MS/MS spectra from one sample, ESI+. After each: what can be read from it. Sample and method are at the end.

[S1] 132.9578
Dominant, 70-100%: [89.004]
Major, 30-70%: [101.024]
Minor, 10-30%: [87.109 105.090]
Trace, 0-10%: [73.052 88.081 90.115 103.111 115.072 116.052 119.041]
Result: Reads as inorganic or metal-containing ion. This scan alone may not settle the call. Confidence 0.64. Eluted at 8.5 min.

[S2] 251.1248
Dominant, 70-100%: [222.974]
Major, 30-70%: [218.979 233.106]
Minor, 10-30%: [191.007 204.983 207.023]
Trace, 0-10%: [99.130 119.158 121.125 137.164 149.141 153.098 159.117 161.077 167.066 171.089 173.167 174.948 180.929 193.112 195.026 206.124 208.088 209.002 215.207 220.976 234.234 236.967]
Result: Ion formula probably C12H20NaO4+. Another ion of the same compound would help confirm this. Some main peaks are unassigned, so the spectrum may be mixed. Eluted at 8.5 min.

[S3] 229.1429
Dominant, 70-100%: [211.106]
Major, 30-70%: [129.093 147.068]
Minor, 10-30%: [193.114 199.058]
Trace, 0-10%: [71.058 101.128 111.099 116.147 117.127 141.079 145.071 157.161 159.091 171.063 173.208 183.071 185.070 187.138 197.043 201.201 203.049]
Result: Composition C12H21O4+; not identified further. This scan alone may not settle the call. Some main peaks are unassigned, so the spectrum may be mixed. Eluted at 8.5 min.

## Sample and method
Organism: Homo sapiens
Acquired on: LTQ Orbitrap Velos (Thermo Scientific)
Study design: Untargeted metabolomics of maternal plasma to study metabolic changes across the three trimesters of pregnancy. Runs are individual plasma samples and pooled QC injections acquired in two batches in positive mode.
Material: maternal plasma
Title: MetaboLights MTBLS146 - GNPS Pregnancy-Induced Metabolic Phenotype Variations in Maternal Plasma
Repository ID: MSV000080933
